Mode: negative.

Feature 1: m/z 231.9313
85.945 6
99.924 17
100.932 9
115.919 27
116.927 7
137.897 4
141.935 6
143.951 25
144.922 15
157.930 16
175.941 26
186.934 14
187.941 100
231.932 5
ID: Likely inorganic or metal-containing ion. Retention time: 1615 s. Collision energy 21.5.

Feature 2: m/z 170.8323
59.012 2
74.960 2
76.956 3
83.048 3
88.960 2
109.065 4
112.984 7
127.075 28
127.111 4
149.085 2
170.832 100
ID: Likely inorganic or metal-containing ion. The spectrum may be mixed. Retention time: 1618 s. Collision energy 21.5.

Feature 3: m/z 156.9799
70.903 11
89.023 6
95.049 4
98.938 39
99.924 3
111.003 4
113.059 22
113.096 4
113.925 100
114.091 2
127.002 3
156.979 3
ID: Likely inorganic or metal-containing ion. The spectrum may be mixed. Retention time: 1614 s. Collision energy 21.5.

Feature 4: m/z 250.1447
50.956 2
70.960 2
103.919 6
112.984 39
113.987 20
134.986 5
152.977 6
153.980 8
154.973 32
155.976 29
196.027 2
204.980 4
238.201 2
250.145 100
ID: Likely inorganic or metal-containing ion. The spectrum may be mixed. Retention time: 1620 s. Collision energy 21.5.

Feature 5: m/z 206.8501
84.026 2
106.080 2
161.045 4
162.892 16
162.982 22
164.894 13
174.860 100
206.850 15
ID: Likely inorganic or metal-containing ion. The spectrum may be mixed. Retention time: 1617 s. Collision energy 21.5.

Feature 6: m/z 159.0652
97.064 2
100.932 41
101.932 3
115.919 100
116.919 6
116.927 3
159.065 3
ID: Likely inorganic or metal-containing ion. The spectrum may be mixed. Retention time: 1613 s. Collision energy 21.5.

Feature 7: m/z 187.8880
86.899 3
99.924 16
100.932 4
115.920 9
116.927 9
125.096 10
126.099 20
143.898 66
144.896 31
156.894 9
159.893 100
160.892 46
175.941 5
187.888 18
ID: Likely inorganic or metal-containing ion. Retention time: 1614 s. Collision energy 21.5.

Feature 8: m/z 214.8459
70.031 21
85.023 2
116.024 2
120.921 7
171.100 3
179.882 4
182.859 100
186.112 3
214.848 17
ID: Likely inorganic or metal-containing ion. A better scan would help confirm this. The spectrum may be mixed. Retention time: 1616 s. Collision energy 21.5.

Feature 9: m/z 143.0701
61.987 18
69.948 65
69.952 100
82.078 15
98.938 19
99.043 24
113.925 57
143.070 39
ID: Likely inorganic or metal-containing ion. A better scan would help confirm this. The spectrum may be mixed. Retention time: 1620 s. Collision energy 21.5.

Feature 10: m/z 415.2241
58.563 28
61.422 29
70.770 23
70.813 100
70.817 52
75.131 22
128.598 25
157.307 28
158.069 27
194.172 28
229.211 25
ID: Best ion formula, uncertain: C23H31N2O5-. Another ion of the same compound would help confirm this. Some main peaks are unassigned, so the spectrum may be mixed. Retention time: 1617 s. Collision energy 21.5.

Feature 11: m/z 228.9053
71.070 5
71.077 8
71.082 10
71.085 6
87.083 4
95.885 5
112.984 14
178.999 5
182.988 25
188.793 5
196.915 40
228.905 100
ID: Likely inorganic or metal-containing ion. The spectrum may be mixed. Retention time: 1612 s. Collision energy 21.5.

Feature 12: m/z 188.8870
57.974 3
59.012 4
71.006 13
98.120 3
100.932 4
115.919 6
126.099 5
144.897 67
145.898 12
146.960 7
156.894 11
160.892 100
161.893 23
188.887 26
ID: Likely inorganic or metal-containing ion. Retention time: 1618 s. Collision energy 21.5.

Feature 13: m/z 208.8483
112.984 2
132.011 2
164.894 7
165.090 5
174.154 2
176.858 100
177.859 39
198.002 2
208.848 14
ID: Likely inorganic or metal-containing ion. Retention time: 1616 s. Collision energy 21.5.

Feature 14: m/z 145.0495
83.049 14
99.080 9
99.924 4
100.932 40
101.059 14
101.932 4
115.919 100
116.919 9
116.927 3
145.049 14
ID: Likely inorganic or metal-containing ion. The spectrum may be mixed. Retention time: 1614 s. Collision energy 21.5.

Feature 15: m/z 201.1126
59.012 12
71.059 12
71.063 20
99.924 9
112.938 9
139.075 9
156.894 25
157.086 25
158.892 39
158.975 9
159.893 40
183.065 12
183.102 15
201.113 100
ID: Likely formula C10H18O4 ([M-H]-, ion C10H17O4-). The spectrum may be mixed. Retention time: 1615 s. Collision energy 21.5.

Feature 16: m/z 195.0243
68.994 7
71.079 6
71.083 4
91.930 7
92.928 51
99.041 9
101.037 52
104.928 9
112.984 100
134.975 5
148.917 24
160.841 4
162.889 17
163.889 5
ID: Likely inorganic or metal-containing ion. The spectrum may be mixed. Retention time: 1620 s. Collision energy 21.5.

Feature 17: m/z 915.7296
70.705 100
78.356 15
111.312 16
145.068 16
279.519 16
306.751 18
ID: Best ion formula, uncertain: C56H99O9-. A better scan would help confirm this. Some main peaks are unassigned, so the spectrum may be mixed. Retention time: 1611 s. Collision energy 21.5.

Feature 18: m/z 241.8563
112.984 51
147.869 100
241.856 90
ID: Likely inorganic or metal-containing ion. A better scan would help confirm this. Retention time: 1620 s. Collision energy 21.5.

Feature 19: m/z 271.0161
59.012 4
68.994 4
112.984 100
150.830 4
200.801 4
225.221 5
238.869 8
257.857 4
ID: Likely inorganic or metal-containing ion. Retention time: 1616 s. Collision energy 21.5.

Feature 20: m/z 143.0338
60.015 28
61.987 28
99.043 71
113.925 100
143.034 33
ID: Likely inorganic or metal-containing ion. A better scan would help confirm this. The spectrum may be mixed. Retention time: 1613 s. Collision energy 21.5.

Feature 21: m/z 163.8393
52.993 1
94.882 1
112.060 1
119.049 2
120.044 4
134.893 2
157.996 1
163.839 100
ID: Likely inorganic or metal-containing ion. A better scan would help confirm this. Retention time: 1619 s. Collision energy 21.5.

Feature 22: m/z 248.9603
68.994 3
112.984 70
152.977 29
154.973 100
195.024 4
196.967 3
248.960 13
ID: Likely inorganic or metal-containing ion. Retention time: 1617 s. Collision energy 21.5.

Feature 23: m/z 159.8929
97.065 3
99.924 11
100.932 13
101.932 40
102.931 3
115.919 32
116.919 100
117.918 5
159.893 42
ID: Likely inorganic or metal-containing ion. The spectrum may be mixed. Retention time: 1615 s. Collision energy 21.5.

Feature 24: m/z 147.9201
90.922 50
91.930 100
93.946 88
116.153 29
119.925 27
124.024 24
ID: Likely inorganic or metal-containing ion. Retention time: 1613 s. Collision energy 21.5.

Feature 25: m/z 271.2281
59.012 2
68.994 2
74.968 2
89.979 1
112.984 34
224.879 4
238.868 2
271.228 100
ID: Best ion formula, uncertain: C16H31O3-. A better scan would help confirm this. The spectrum may be mixed. Retention time: 1619 s. Collision energy 21.5.

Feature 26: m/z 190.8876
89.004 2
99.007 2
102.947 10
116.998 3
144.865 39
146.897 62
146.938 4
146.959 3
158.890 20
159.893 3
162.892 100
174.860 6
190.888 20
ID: Likely inorganic or metal-containing ion. The spectrum may be mixed. Retention time: 1621 s. Collision energy 21.5.

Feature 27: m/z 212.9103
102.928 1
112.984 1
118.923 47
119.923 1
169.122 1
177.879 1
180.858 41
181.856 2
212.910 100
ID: Likely inorganic or metal-containing ion. Retention time: 1614 s. Collision energy 21.5.

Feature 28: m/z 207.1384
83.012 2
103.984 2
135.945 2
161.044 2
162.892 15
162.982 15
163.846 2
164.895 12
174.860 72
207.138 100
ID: Composition C13H19O2-; not identified further. Possibly formed in the source. The spectrum may be mixed. Retention time: 1618 s. Collision energy 21.5.

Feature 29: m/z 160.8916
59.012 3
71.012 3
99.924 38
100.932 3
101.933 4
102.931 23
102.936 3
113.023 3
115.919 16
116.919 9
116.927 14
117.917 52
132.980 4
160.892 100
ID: Likely inorganic or metal-containing ion. The spectrum may be mixed. Retention time: 1614 s. Collision energy 21.5.

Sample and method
Organism: Solanum lycopersicum
Mass spectrometer: Thermo Q Exactive Plus Orbitrap
Preparation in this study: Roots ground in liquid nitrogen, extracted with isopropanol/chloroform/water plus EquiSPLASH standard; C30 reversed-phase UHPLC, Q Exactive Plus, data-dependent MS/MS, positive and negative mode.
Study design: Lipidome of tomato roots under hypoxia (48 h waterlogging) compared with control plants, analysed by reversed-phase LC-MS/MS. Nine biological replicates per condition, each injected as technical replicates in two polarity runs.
Sample: material: roots; treatment: control (no waterlogging); method: C30 reversed phase, negative mode; extract: isopropanol/chloroform/methanol lipid extraction; strain: Moneymaker
Data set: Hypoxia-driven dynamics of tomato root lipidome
